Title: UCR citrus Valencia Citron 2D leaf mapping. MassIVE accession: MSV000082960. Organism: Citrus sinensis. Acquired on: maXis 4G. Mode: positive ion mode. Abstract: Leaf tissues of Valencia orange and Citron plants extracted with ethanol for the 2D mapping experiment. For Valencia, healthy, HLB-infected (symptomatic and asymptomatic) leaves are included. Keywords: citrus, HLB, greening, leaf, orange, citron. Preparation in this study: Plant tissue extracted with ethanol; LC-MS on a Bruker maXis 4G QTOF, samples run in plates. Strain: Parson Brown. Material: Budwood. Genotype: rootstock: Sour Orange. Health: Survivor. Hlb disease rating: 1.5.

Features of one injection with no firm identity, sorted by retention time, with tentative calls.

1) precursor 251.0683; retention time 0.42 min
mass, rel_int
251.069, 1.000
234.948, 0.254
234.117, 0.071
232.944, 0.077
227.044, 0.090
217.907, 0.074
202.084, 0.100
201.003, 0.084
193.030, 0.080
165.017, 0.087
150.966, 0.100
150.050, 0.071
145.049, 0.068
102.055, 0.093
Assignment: The ion is C14H12NaO3+. This ion alone may not settle the call.

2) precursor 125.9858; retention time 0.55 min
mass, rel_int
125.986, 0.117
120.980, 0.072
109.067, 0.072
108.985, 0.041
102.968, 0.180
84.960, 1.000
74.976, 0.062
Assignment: Reads as calcium adduct ion (CaC3H4NO2+).

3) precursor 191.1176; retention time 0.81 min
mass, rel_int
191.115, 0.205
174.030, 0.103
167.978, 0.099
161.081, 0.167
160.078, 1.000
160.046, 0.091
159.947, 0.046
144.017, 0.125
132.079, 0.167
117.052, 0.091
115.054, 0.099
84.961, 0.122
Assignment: The ion is C11H15N2O+. This scan alone may not settle the call. Much of the strong signal is not assigned to this ion.

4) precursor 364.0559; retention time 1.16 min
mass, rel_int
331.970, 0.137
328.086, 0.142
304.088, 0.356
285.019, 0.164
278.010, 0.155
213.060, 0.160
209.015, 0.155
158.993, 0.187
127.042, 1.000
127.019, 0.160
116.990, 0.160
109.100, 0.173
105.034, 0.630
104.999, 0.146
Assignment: Not annotated.

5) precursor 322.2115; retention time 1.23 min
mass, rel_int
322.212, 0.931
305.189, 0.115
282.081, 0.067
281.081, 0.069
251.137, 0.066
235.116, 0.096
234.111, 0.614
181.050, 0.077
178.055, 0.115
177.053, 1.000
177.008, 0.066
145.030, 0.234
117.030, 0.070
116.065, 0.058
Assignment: Likely formula C17H27N3O3 ([M+H]+, ion C17H28N3O3+). This scan alone may not settle the call.
Assigned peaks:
m/z 117.030 C3H5N2O3+
m/z 234.111 C13H16NO3+ (loss of C4H12N2)
m/z 251.137 C13H19N2O3+ (loss of C4H9N)
m/z 305.189 C17H25N2O3+ (loss of NH3)
m/z 322.212 precursor
Ranked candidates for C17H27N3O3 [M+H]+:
COc1cc(C=CC(=O)NCCCCNCCCN)ccc1O, p=17%
COc1cc(C=CC(=O)NCCCNCCCCN)ccc1O (in silico), p=10%
none of these, p=73%

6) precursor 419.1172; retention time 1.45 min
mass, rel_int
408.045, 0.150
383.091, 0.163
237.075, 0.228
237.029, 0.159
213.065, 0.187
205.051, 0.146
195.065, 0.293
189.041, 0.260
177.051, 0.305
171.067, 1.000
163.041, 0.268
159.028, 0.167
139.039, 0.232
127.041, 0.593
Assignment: Best ion formula, uncertain: C17H23O12+. This scan alone may not settle the call. Much of the strong signal is not assigned to this ion.

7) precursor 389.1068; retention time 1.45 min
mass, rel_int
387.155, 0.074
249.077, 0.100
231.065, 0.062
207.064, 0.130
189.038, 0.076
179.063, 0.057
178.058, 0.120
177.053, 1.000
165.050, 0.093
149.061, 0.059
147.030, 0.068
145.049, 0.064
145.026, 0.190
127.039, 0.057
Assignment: Best ion formula, uncertain: C16H21O11+.
Assigned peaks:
m/z 127.039 C6H7O3+
m/z 145.049 C6H9O4+
m/z 147.030 C5H7O5+
m/z 149.061 C9H9O2+
m/z 177.053 C10H9O3+
m/z 189.038 C7H9O6+
m/z 207.064 C11H11O4+
m/z 231.065 C13H11O4+
m/z 249.077 C13H13O5+

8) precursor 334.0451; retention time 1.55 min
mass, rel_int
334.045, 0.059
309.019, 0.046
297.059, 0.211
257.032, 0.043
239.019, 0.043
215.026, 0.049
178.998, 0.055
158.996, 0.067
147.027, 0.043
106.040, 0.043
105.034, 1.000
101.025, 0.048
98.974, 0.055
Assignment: No annotation.

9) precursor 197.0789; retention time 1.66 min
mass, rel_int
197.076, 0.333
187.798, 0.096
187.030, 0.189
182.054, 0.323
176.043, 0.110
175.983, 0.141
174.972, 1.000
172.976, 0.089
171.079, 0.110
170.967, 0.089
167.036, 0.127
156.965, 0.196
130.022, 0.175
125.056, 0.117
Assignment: Best ion formula, uncertain: C10H13O4+. This scan alone may not settle the call. Much of the strong signal is not assigned to this ion.

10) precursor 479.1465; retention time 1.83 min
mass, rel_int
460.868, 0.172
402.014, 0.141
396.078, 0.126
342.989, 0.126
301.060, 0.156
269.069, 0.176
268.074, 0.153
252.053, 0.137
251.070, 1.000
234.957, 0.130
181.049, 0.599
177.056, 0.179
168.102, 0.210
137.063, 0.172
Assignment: Best ion formula, uncertain: C28H24NaO6+. This scan alone may not settle the call.
Assigned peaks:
m/z 177.056 C10H9O3+
m/z 181.049 C9H9O4+

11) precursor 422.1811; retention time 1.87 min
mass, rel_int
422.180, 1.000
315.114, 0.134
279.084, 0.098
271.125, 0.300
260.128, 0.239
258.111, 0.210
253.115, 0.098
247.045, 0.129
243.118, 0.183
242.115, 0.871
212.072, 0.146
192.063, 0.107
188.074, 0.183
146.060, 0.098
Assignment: Likely formula C21H27NO8 ([M+H]+, ion C21H28NO8+). This scan alone may not settle the call.
Assigned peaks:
m/z 146.060 C9H8NO+
m/z 212.072 C13H10NO2+
m/z 242.115 C15H16NO2+
m/z 247.045 C9H11O8+
m/z 258.111 C15H16NO3+
m/z 260.128 C15H18NO3+
m/z 279.084 C14H15O6+
m/z 422.180 precursor

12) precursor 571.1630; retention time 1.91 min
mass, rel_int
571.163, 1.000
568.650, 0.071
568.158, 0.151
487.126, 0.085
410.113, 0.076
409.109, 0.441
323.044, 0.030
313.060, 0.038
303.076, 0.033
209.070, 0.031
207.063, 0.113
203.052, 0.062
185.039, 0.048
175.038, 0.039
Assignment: Tentatively Sibiricose A1, COc1cc(C=CC(=O)OCC2OC(OC3(CO)OC(CO)C(O)C3O)C(O)C(O)C2O)cc(OC)c1O or a related isomer (C23H32O15, [M+Na]+).
Assigned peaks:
m/z 175.038 C10H7O3+
m/z 203.052 C6H12NaO6+
m/z 323.044 C7H15O14+
m/z 409.109 C17H22NaO10+
m/z 571.163 precursor

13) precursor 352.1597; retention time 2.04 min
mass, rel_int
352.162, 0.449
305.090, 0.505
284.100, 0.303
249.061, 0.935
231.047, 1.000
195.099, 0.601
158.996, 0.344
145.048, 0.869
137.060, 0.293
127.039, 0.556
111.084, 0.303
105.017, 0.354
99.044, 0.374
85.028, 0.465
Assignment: The ion is C14H26NO9+. This scan alone may not settle the call.

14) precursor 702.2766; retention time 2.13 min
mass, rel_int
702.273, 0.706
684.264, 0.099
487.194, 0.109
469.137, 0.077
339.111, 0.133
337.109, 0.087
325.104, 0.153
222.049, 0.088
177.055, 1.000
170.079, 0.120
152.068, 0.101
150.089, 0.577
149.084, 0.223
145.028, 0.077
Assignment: No confident match or formula.

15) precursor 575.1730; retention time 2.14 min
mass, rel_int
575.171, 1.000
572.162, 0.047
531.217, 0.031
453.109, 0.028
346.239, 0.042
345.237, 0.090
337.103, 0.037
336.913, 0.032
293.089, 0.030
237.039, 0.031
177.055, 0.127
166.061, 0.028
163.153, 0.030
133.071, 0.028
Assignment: Best ion formula, uncertain: C26H32NaO13+. This ion alone may not settle the call.

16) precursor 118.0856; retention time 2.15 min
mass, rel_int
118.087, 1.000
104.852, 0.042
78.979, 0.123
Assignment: The ion is C5H12NO2+. This scan alone may not settle the call.

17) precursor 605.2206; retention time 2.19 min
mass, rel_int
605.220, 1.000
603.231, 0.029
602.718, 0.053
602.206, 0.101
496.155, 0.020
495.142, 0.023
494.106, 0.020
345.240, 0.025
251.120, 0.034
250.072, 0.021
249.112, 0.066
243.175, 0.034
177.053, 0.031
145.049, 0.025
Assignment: Best ion formula, uncertain: C28H38NaO13+. This scan alone may not settle the call.

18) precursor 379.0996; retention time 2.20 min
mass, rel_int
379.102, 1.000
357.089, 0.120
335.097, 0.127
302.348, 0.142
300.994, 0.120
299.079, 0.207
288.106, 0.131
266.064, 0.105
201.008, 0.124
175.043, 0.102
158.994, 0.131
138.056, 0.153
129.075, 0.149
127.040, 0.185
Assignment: Best ion formula, uncertain: C16H20NaO9+. This ion alone may not settle the call.

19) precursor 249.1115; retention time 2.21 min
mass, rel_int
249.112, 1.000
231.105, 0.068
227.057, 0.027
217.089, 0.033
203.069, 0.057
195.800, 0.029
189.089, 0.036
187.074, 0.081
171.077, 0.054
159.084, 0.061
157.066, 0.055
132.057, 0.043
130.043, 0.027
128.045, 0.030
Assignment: Best ion formula, uncertain: C14H17O4+.

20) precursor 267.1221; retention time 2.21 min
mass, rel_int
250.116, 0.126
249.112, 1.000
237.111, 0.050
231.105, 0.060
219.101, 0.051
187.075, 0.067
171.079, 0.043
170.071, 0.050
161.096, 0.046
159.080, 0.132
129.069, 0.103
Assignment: Likely formula C14H18O5 ([M+H]+, ion C14H19O5+). This scan alone may not settle the call.
Assigned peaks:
m/z 129.069 C10H9+
m/z 159.080 C11H11O+
m/z 161.096 C11H13O+
m/z 171.079 C12H11O+ (loss of C2H8O4)
m/z 187.075 C12H11O2+ (loss of C2H8O3)
m/z 219.101 C13H15O3+ (loss of CH4O2)
m/z 237.111 C13H17O4+ (loss of CH2O)
m/z 249.112 C14H17O4+ (loss of H2O)

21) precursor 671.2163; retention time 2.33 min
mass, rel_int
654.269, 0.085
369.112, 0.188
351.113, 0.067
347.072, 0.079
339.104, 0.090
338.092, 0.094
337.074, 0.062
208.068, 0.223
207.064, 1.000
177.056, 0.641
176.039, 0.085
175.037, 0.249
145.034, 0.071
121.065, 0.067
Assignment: Best ion formula, uncertain: C30H39O17+.
Assigned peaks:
m/z 121.065 C8H9O+
m/z 177.056 C10H9O3+
m/z 207.064 C11H11O4+
m/z 337.074 C12H17O11+
m/z 351.113 C10H23O13+
m/z 369.112 C24H17O4+

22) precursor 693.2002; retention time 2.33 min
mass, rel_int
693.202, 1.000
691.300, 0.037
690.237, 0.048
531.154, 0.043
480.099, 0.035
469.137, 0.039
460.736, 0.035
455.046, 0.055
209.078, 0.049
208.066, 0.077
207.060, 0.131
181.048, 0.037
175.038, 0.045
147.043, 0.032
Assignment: Best ion formula, uncertain: C30H38NaO17+.

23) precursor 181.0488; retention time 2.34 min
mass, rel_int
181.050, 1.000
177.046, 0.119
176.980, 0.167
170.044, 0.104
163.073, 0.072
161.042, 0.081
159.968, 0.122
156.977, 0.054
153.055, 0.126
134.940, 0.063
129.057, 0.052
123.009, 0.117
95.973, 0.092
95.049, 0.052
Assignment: Losses from the precursor: HF to 161.042, CO to 153.055, C3H2O3 to 95.049.

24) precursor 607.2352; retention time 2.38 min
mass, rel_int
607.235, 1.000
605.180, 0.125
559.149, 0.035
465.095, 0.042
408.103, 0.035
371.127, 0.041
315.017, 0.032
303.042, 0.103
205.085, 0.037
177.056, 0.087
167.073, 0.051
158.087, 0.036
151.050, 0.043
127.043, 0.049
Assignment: No annotation.

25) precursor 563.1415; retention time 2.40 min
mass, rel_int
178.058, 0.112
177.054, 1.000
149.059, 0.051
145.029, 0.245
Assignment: Best ion formula, uncertain: C26H27O14+.
Assigned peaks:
m/z 145.029 C9H5O2+
m/z 149.059 C9H9O2+
m/z 177.054 C10H9O3+
Ranked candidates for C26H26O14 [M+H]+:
COc1cc(C=CC(=O)OC(C(=O)O)C(O)C(OC(=O)C=Cc2ccc(O)c(OC)c2)C(O)C(=O)O)ccc1O, p=26%
COc1cc(C=CC(=O)OC(C(=O)O)C(O)C(O)C(OC(=O)C=Cc2ccc(O)c(OC)c2)C(=O)O)ccc1O (in silico), p=9%
none of these, p=65%

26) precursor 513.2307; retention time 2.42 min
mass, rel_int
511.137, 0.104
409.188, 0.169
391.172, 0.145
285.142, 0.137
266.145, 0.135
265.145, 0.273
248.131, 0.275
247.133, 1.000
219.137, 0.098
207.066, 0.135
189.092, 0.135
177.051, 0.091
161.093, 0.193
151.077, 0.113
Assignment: Best ion formula, uncertain: C25H37O11+. This scan alone may not settle the call.
Assigned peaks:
m/z 189.092 C12H13O2+
m/z 207.066 C11H11O4+
m/z 219.137 C14H19O2+
m/z 247.133 C15H19O3+
m/z 265.145 C15H21O4+
m/z 391.172 C21H27O7+
m/z 409.188 C21H29O8+

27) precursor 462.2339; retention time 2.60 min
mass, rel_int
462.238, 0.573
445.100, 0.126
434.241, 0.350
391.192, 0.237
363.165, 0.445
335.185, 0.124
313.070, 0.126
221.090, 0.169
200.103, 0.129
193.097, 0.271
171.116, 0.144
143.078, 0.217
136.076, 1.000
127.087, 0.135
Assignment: Likely formula C22H31N5O6 ([M+H]+, ion C22H32N5O6+). This scan alone may not settle the call.
Assigned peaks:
m/z 127.087 C6H11N2O+
m/z 136.076 C8H10NO+
m/z 171.116 C13H15+
m/z 193.097 C10H13N2O2+
m/z 200.103 C8H14N3O3+
m/z 363.165 C17H23N4O5+ (loss of C5H9NO)
m/z 434.241 C21H32N5O5+ (loss of CO)
m/z 462.238 precursor

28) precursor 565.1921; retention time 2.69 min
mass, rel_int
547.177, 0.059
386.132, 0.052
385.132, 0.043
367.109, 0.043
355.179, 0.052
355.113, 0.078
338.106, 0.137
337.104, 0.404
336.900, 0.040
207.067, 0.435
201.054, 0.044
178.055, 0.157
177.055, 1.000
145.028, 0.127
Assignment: Best ion formula, uncertain: C27H33O13+.
Assigned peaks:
m/z 145.028 C9H5O2+
m/z 177.055 C10H9O3+
m/z 201.054 C12H9O3+
m/z 337.104 C20H17O5+
m/z 385.132 C14H25O12+
m/z 547.177 C27H31O12+ (loss of H2O)

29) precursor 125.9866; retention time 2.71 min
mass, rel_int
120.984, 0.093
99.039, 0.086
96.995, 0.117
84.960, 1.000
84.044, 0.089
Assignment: Reads as calcium adduct ion (CaC3H4NO2+). This scan alone may not settle the call.
